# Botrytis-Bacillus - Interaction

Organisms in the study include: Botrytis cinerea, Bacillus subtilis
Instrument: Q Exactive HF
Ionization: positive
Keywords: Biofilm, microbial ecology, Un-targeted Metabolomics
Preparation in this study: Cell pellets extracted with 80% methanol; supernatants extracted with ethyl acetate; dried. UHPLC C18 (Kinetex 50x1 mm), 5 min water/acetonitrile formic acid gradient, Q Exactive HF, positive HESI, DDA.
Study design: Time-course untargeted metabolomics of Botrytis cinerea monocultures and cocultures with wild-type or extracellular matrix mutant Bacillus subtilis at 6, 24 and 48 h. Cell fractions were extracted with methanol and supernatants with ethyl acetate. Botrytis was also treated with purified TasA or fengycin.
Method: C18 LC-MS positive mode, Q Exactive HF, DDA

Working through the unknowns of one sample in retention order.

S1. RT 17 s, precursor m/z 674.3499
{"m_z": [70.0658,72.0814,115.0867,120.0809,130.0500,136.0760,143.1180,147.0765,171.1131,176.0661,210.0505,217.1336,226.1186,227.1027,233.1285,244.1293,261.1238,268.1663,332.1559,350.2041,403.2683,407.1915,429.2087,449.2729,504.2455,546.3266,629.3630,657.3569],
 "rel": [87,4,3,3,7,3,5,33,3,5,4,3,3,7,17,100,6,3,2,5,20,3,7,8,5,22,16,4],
 "annotation": ["C4H8N+","C4H10N+","","","C5H8NO3+","","C7H15N2O+","C5H11N2O3+","","C5H10N3O4+","C8H8N3O4+","","","C10H15N2O4+","C13H17N2O2+","C10H18N3O4+","C14H17N2O3+","","","C13H28N5O6+","","","","C18H37N6O7+","C24H34N5O7+","","",""]}
Which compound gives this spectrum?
[M+H]+ of C32H47N7O9; a weak lead is CC(N)C(=O)NC(C(=O)N1CCCC1C(=O)NC(Cc1ccc(O)cc1)C(=O)N1CCCC1C(=O)NC(CCC(N)=O)C(=O)O)C(C)C or something close to it. Class: Carboxylic acids and derivatives. Estimated probability 0.54.
Structure candidates for C32H47N7O9 [M+H]+, most likely first: CC(N)C(=O)NC(C(=O)N1CCCC1C(=O)NC(Cc1ccc(O)cc1)C(=O)N1CCCC1C(=O)NC(CCC(N)=O)C(=O)O)C(C)C (54%); something else (46%)

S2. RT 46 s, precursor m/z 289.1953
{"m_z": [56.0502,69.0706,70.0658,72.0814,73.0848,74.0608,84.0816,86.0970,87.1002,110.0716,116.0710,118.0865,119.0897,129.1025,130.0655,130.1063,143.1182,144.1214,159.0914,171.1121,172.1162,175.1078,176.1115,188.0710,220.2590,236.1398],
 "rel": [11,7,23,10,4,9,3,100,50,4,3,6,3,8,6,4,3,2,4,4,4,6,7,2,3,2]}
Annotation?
By mass alone: 129.1025 C6H13N2O+, 118.0865 C5H12NO2+, 86.0970 C5H12N+, 72.0814 C4H10N+, 70.0658 C4H8N+. Possible markers: 86.0970 (leucine or isoleucine immonium), 70.0658 (proline immonium). No confident formula. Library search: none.

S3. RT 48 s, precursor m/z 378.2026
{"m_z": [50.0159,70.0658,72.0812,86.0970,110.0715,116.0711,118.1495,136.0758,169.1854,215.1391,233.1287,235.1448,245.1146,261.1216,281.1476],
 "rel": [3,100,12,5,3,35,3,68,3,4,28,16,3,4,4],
 "annotation": ["","C4H8N+","C4H10N+","C5H12N+","","C5H10NO2+","","C8H10NO+","","","C13H17N2O2+","C13H19N2O2+","","",""]}
Identity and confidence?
[M+H]+ of C19H27N3O5; a weak lead is Pro-Tyr-Val, CC(C)C(NC(=O)C(Cc1ccc(O)cc1)NC(=O)C1CCCN1)C(=O)O or something close to it. Estimated probability 0.52.
Structure candidates for C19H27N3O5 [M+H]+, most likely first: Pro-Tyr-Val, CC(C)C(NC(=O)C(Cc1ccc(O)cc1)NC(=O)C1CCCN1)C(=O)O (20%); Val-Tyr-Pro, CC(C)C(N)C(=O)NC(Cc1ccc(O)cc1)C(=O)N1CCCC1C(=O)O (7%); Tyr-Val-Pro, CC(C)C(NC(=O)C(N)Cc1ccc(O)cc1)C(=O)N1CCCC1C(=O)O (6%); something else (67%)

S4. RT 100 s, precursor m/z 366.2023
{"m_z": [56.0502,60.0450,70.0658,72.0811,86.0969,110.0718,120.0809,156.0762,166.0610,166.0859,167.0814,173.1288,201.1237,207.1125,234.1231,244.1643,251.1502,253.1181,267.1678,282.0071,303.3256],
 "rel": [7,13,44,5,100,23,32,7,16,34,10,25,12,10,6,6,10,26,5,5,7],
 "annotation": ["C3H6N+","C2H6NO+","C4H8N+","C4H10N+","C5H12N+","C5H8N3+","C8H10N+","C6H10N3O2+","C7H8N3O2+","C9H12NO2+","C8H11N2O2+","C8H17N2O2+","C9H17N2O3+","C11H15N2O2+","","","","C12H17N2O4+","","",""]}
What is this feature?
[M+H]+ of C18H27N3O5; a weak lead is Leu-Ser-Phe, CC(C)CC(N)C(=O)NC(CO)C(=O)NC(Cc1ccccc1)C(=O)O or something close to it. Class: Polypeptides. Estimated probability 0.52.
Structure candidates for C18H27N3O5 [M+H]+, most likely first: Leu-Ser-Phe, CC(C)CC(N)C(=O)NC(CO)C(=O)NC(Cc1ccccc1)C(=O)O (32%); Ile-Ser-Phe, CCC(C)C(N)C(=O)NC(CO)C(=O)NC(Cc1ccccc1)C(=O)O (10%); something else (58%)

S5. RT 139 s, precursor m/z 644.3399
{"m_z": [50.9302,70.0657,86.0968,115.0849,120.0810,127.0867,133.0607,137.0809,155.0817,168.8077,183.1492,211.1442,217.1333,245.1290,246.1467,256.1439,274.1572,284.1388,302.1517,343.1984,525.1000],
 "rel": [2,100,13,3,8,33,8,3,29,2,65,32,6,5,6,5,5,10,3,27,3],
 "annotation": ["","C4H8N+","C5H12N+","","C8H10N+","C6H11N2O+","C4H9N2O3+","","C7H11N2O2+","","C10H19N2O+","C11H19N2O2+","C13H17N2O+","C14H17N2O2+","C11H16N7+","","","C14H16N6O+•","","C15H27N4O5+",""]}
What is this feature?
Tentative composition C31H46N7O8+. Class: Polypeptides. Estimated probability 0.86.

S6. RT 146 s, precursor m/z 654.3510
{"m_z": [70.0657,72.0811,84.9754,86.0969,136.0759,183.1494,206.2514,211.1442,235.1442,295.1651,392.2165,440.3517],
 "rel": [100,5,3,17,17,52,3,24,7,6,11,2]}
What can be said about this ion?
By mass alone: 136.0759 C8H10NO+, 86.0969 C5H12N+, 72.0811 C4H10N+, 70.0657 C4H8N+. Possible markers: 136.0759 (tyrosine immonium), 86.0969 (leucine or isoleucine immonium), 70.0657 (proline immonium). Tentative formulas, best first: C37H49N3NaO6+, score 0.11. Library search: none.

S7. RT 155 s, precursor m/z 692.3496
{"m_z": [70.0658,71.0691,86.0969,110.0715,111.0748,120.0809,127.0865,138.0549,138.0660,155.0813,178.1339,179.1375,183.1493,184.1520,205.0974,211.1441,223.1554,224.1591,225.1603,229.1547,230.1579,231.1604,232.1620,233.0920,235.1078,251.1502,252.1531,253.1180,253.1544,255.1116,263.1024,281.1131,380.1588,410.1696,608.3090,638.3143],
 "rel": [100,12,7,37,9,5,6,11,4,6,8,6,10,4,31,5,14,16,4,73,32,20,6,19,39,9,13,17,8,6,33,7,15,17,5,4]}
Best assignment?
By mass alone: 138.0549 C7H8NO2+, 127.0865 C6H11N2O+, 120.0809 C8H10N+, 110.0715 C5H8N3+, 86.0969 C5H12N+, 70.0658 C4H8N+. Possible markers: 110.0715 (histidine immonium), 70.0658 (proline immonium). No confident formula. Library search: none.

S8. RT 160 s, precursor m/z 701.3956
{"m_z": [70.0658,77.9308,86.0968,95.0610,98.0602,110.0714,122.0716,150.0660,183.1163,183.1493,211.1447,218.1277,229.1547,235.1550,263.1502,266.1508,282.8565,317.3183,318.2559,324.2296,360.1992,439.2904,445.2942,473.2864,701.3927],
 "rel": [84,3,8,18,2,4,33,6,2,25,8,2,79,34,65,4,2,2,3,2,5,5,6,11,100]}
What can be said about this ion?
By mass alone: 150.0660 C7H8N3O+, 122.0716 C6H8N3+, 110.0714 C5H8N3+, 95.0610 C5H7N2+, 86.0968 C5H12N+, 70.0658 C4H8N+. Possible markers: 70.0658 (proline immonium). No confident formula. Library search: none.
